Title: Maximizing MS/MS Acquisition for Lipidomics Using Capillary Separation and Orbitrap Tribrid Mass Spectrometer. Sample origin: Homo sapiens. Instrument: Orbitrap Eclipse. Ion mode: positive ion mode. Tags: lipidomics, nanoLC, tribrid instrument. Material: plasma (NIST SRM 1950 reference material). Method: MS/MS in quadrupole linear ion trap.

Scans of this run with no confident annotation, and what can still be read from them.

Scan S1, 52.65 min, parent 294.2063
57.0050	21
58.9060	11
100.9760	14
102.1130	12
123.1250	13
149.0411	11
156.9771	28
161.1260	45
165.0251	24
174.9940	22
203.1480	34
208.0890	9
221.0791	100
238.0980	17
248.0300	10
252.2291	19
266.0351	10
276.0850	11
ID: Tentative composition C17H28NO3+. Much of the strong signal is not assigned to this ion.

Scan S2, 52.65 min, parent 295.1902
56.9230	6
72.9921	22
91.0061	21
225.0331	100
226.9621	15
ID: Tentative composition C17H27O4+. This ion alone may not settle the call. Much of the strong signal is not assigned to this ion.

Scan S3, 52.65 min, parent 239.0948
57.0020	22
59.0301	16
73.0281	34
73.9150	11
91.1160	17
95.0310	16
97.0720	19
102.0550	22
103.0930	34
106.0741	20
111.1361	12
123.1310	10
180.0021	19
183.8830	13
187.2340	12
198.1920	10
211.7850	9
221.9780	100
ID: Neutral losses: C6H12O6 to 59.0301. No formula scored well. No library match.

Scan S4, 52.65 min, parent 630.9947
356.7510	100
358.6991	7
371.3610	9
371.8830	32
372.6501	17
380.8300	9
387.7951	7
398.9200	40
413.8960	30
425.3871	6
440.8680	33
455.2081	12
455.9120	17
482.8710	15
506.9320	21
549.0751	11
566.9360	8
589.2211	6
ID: Reads as inorganic or metal-containing ion.

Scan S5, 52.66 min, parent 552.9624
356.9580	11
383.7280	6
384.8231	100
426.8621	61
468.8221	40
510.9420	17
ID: Reads as inorganic or metal-containing ion.

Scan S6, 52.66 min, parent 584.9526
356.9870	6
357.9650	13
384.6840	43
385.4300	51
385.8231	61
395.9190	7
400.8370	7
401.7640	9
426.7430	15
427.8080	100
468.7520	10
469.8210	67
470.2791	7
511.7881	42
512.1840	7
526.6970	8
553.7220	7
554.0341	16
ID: Reads as inorganic or metal-containing ion.

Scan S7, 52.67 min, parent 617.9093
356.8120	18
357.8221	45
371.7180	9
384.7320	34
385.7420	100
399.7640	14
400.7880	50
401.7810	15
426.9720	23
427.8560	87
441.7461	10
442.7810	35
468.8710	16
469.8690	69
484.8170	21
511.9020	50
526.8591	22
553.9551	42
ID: Reads as inorganic or metal-containing ion.

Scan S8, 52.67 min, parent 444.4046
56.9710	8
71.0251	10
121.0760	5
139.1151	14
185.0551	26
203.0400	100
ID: Composition C26H54NO4+; not identified further. This scan alone may not settle the call. Much of the strong signal is not assigned to this ion.

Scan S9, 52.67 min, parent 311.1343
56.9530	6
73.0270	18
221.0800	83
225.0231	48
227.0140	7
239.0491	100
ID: Reads as siloxane background ion. This scan alone may not settle the call.

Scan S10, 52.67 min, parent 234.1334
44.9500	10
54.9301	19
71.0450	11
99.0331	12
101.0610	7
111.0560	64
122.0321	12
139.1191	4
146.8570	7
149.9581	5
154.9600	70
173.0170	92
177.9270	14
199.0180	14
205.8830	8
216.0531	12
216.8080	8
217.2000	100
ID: Tentative composition C10H20NO5+. Much of the strong signal is not assigned to this ion.

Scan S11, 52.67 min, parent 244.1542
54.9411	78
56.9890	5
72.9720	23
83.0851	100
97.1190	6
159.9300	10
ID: Tentative composition C12H22NO4+.

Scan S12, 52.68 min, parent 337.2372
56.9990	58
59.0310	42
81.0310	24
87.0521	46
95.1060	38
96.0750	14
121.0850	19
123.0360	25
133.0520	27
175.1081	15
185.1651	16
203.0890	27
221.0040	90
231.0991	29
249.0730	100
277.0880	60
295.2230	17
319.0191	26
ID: Tentative composition C20H33O4+. Much of the strong signal is not assigned to this ion.

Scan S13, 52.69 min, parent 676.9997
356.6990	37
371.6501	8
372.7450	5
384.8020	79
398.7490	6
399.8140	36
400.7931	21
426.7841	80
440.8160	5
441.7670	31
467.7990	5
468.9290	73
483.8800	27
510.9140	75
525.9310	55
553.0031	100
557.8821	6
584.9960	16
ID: Reads as inorganic or metal-containing ion.

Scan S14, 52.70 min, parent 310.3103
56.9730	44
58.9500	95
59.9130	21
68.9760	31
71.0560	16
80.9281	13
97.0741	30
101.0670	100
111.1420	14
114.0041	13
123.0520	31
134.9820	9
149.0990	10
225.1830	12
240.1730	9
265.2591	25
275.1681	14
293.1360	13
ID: Tentative composition C20H40NO+. Much of the strong signal is not assigned to this ion.

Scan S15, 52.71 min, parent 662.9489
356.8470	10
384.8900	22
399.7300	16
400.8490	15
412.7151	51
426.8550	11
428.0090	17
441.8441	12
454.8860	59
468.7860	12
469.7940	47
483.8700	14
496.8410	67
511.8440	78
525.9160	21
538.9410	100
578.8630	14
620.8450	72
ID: Reads as inorganic or metal-containing ion.

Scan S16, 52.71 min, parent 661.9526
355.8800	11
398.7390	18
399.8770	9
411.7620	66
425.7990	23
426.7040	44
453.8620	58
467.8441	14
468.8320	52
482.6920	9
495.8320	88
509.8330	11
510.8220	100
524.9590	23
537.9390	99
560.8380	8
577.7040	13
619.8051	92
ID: Reads as inorganic or metal-containing ion.

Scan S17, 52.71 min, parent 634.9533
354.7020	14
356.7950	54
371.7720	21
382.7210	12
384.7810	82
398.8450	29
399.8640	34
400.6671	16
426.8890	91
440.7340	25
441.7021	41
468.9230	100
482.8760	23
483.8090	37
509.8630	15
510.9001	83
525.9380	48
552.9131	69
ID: Reads as inorganic or metal-containing ion.

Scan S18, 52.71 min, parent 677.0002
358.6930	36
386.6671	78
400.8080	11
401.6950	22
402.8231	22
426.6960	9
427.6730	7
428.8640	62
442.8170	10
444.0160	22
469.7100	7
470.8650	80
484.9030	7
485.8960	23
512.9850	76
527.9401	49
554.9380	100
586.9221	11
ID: Reads as inorganic or metal-containing ion.

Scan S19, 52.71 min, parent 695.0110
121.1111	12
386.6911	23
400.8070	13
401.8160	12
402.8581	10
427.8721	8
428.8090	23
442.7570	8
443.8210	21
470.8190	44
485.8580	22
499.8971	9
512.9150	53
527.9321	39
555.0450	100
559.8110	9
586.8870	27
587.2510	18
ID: Reads as inorganic or metal-containing ion.

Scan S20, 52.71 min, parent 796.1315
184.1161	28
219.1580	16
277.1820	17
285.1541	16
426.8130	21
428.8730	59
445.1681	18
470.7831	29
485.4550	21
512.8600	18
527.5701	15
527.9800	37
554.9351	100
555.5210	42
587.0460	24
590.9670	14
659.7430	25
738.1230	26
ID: No formula scored well. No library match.

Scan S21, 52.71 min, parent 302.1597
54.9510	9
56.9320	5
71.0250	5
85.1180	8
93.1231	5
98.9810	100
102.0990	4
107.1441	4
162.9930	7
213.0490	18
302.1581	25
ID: Composition C14H24NO6+; not identified further. This scan alone may not settle the call. Much of the strong signal is not assigned to this ion.

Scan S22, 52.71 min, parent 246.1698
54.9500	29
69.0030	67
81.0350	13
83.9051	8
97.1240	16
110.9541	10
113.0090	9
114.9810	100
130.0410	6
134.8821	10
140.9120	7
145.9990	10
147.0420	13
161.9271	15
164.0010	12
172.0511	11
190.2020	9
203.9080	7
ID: Tentative composition C12H24NO4+. This scan alone may not settle the call. Much of the strong signal is not assigned to this ion.

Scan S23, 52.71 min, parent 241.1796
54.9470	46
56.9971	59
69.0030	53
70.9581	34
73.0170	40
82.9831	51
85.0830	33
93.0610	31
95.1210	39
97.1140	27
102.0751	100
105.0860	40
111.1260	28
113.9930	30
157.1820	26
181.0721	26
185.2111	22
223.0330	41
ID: Neutral losses: C6H10O4 to 95.1210. No formula scored well. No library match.

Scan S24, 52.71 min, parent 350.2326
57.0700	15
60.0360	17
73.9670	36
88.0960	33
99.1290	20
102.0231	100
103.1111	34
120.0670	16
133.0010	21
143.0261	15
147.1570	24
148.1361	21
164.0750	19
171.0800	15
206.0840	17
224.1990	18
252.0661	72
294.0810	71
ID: Tentative composition C20H32NO4+. Much of the strong signal is not assigned to this ion.

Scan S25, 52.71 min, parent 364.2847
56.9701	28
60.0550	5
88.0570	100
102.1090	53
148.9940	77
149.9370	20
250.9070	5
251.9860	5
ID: Tentative composition C22H38NO3+. Much of the strong signal is not assigned to this ion.
